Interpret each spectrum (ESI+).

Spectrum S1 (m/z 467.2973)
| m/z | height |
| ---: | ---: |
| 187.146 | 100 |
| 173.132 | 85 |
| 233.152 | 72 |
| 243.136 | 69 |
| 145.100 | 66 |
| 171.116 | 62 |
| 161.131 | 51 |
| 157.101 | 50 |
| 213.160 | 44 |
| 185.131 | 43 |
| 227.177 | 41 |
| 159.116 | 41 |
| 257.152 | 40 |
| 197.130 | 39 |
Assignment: Small ions: 173.132 C13H17+, 171.116 C13H15+, 157.101 C12H13+, 145.100 C11H13+. Formula: undetermined. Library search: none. RT 270 s.

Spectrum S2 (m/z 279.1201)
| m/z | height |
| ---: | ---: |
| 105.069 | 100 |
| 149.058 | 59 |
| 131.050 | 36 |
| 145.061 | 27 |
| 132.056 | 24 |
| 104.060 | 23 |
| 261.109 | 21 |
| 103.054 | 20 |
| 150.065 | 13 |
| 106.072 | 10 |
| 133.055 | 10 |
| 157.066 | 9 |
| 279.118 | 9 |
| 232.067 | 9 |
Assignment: Small ions: 105.069 C8H9+, 103.054 C8H7+. Formula: undetermined. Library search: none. RT 270 s.

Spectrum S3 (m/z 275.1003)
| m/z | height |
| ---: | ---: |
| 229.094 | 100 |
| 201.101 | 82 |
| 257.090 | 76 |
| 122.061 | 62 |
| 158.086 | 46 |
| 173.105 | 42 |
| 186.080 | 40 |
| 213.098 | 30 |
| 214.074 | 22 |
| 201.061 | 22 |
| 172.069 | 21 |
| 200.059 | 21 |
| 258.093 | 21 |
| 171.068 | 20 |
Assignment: Ion formula probably C14H15N2O4+. This scan alone may not settle the call. RT 270 s.

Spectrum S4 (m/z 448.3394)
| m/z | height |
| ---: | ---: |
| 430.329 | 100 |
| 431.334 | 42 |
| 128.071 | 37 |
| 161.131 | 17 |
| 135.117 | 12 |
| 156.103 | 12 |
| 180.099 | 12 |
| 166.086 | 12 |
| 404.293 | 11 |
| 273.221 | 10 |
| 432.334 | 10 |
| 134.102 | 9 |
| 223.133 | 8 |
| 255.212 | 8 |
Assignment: The ion is C27H46NO4+. RT 271 s.

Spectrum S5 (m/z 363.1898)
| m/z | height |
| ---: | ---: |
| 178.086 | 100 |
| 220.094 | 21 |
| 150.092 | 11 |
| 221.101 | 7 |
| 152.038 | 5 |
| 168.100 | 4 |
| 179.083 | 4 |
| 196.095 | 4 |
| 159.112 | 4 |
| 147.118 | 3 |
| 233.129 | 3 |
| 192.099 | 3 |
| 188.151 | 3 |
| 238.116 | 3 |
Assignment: Ion formula probably C19H27N2O5+. This scan alone may not settle the call. RT 272 s.
Fragment ions: 178.086 C10H12NO2+

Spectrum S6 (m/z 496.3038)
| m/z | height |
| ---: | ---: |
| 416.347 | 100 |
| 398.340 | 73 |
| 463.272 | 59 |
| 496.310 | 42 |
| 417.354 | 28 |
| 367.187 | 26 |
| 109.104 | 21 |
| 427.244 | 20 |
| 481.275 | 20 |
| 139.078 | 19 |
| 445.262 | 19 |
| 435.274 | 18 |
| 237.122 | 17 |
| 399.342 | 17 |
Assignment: Ion formula probably C27H46NO5S+. This scan alone may not settle the call. RT 274 s.

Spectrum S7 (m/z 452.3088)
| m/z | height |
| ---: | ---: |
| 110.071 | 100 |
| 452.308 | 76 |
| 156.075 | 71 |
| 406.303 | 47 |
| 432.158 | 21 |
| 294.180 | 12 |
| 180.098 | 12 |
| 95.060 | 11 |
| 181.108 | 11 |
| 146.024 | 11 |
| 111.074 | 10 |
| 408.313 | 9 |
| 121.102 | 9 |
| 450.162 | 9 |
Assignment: Ion C24H42N3O5+, likely [M+H]+ of C24H41N3O5; structure open. RT 275 s.

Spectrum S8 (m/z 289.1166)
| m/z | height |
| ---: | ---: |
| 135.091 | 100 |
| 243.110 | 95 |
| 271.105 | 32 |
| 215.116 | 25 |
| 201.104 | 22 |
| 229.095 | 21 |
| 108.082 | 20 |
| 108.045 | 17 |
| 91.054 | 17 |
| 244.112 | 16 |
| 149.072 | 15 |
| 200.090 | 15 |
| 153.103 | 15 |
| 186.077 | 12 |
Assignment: Ion formula probably C15H17N2O4+. This scan alone may not settle the call. RT 278 s.

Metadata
Listed for the study as a whole: Homo sapiens, Bacteria
MS platform: Orbitrap Fusion
Preparation in this study: Fecal samples; TMT MS3 quantitative proteomics on Orbitrap Fusion; metabolomics by LC-MS/MS on Bruker Maxis qTOF.
Dataset: UC Severity Multiomics MSV000082094
